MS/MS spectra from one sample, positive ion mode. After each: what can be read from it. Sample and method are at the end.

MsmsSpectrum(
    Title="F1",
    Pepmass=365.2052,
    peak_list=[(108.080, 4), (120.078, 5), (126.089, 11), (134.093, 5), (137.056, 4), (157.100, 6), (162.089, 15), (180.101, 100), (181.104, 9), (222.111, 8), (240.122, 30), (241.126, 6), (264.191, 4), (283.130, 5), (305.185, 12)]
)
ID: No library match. Formula candidates: C19H29N2O5+ (85% of fragment height). By mass alone: 157.100 C12H13+. Retention time: 3.7 min.

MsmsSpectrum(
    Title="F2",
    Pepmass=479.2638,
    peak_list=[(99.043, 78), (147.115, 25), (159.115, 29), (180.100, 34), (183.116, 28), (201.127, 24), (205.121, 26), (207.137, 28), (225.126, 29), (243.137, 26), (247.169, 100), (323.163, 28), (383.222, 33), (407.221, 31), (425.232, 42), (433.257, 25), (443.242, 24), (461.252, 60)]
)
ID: Ion C26H39O8+, likely [M+H]+ of C26H38O8; structure open. A better scan would help confirm this. Retention time: 3.7 min.
Candidates for C26H38O8 [M+H]+, with the chance of each: C=C1CC2C(C)(CCC(=O)O)C(C(C)(C)O)CCC2(C)C2C(=O)OC(C)(C(=O)OC)C(=O)C12C 17% | C=C1CC2C(C)(CCC(=O)O)C(C(C)(C)O)CCC2(C)C2(C(=O)OC)C(=O)C(C)(O)C(=O)C12C 4% | something else 79%
Peaks: 99.043 C5H7O2+ | 147.115 C11H15+ | 159.115 C12H15+ | 183.116 C14H15+ | 201.127 C14H17O+ | 205.121 C13H17O2+ | 207.137 C13H19O2+ | 225.126 C16H17O+ | 243.137 C16H19O2+ | 247.169 C16H23O2+ | 433.257 C25H37O6+ (CH2O2 lost)

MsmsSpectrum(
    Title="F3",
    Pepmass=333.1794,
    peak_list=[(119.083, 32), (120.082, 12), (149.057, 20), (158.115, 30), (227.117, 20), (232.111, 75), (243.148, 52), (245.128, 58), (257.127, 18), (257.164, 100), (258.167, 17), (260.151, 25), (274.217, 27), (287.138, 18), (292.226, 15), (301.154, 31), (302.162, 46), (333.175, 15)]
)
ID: Tentative composition C18H25N2O4+. A better scan would help confirm this. Retention time: 3.7 min.

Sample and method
Organism or sample type: Homo sapiens
Mass spectrometer: maXis
Run details: material: homogenized human fecal material; method: positive polarity, maXis Q-TOF
Data set: NIST Human Fecal Material Standards Positive Polarity Q-TOF
